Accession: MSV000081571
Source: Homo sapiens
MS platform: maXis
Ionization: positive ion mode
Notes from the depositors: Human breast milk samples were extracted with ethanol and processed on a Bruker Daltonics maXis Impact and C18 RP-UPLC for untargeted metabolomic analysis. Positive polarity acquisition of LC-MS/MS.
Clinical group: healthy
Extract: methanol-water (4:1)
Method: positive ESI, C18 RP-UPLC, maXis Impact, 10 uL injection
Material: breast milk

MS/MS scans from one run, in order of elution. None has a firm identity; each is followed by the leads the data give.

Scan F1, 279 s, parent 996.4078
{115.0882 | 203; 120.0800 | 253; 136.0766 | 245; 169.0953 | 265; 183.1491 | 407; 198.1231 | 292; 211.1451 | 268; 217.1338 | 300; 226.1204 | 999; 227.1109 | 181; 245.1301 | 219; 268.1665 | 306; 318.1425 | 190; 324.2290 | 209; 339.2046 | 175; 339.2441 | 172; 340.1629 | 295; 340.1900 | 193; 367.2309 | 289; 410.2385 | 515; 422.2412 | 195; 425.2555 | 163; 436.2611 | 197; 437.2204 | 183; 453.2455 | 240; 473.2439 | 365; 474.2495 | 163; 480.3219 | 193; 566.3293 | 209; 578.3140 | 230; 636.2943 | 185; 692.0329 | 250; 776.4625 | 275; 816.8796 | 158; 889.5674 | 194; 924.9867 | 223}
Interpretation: By mass alone: 136.0766 C8H10NO+. Often a marker: 136.0766 (tyrosine immonium); isomers are possible.

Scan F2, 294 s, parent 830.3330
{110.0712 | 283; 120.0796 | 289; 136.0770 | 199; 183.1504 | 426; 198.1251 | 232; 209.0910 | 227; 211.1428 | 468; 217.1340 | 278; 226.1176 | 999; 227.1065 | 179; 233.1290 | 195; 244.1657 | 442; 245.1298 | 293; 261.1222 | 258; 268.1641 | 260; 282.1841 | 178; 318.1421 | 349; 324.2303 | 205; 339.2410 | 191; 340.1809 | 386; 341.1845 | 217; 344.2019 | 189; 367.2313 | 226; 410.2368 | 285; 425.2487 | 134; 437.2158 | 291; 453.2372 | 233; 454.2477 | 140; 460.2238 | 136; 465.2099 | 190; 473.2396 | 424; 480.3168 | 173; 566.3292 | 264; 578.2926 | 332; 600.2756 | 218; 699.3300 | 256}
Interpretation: By mass alone: 110.0712 C5H8N3+. Often a marker: 110.0712 (histidine immonium); isomers are possible.

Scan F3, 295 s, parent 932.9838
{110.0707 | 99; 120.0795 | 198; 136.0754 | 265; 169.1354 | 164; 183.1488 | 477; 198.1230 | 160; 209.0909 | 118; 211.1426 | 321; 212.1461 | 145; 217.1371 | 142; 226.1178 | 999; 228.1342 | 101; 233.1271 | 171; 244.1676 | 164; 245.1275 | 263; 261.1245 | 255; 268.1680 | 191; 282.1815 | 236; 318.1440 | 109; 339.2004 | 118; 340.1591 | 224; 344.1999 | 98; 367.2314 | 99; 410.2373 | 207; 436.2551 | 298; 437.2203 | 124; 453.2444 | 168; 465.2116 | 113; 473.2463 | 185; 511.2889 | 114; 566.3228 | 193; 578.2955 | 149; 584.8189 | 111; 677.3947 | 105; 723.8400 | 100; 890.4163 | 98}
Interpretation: By mass alone: 110.0707 C5H8N3+.

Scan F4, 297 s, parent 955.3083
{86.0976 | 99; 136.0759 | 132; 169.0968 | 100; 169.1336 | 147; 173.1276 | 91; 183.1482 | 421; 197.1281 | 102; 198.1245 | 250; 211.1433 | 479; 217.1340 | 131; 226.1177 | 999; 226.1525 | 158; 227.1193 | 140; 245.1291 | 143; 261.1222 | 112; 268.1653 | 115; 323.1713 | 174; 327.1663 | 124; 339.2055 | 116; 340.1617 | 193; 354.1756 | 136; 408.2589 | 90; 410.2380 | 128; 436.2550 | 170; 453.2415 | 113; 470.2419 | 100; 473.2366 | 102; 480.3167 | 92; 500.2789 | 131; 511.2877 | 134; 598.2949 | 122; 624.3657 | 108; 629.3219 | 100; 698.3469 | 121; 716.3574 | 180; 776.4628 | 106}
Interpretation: No confident match or formula.

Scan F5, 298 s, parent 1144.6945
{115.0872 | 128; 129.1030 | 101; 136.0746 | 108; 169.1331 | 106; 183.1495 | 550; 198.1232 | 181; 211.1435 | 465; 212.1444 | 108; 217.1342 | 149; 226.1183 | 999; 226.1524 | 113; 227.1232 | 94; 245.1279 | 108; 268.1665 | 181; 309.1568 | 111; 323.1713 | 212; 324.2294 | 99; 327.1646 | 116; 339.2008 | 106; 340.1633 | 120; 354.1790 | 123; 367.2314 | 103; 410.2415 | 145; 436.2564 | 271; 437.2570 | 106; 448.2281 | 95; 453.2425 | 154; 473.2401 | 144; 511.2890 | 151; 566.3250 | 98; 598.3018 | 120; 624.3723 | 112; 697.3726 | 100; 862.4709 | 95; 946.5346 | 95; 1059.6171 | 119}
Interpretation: By mass alone: 129.1030 C6H13N2O+, 115.0872 C5H11N2O+.

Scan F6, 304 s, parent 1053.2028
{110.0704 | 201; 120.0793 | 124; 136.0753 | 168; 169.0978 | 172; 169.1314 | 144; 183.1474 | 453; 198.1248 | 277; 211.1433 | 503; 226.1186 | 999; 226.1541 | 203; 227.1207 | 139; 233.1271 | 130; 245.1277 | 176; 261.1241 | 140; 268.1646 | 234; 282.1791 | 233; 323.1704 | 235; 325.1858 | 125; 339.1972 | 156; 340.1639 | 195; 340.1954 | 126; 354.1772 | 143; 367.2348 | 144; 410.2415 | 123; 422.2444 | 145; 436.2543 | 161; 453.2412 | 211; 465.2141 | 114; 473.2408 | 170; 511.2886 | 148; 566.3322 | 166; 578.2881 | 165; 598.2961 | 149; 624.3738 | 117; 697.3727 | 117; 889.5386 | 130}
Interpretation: No confident match or formula.

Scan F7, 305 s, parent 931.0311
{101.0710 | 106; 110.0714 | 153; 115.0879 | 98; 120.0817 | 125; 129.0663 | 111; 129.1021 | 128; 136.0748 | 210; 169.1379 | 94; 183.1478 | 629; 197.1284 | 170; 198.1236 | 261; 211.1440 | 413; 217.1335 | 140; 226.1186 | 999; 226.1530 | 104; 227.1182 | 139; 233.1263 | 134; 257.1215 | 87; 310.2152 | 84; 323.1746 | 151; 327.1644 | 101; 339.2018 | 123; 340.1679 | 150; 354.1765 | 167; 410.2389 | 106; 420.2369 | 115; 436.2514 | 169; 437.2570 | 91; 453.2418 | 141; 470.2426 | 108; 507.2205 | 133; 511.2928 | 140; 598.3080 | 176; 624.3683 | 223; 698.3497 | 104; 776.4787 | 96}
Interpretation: By mass alone: 129.0663 C5H9N2O2+, 120.0817 C8H10N+, 110.0714 C5H8N3+, 101.0710 C4H9N2O+. Often a marker: 110.0714 (histidine immonium); isomers are possible.

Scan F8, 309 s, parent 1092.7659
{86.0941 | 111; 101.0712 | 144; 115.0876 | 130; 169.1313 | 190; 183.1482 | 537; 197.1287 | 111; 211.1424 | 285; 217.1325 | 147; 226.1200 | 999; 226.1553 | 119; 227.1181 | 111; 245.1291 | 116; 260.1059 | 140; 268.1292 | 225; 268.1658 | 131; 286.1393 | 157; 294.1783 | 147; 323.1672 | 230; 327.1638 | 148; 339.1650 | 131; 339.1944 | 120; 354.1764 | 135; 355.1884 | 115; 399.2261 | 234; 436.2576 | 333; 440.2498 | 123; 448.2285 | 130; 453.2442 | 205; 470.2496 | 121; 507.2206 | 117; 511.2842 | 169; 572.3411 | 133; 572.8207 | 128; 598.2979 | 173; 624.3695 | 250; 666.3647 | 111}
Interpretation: By mass alone: 115.0876 C5H11N2O+, 101.0712 C4H9N2O+.
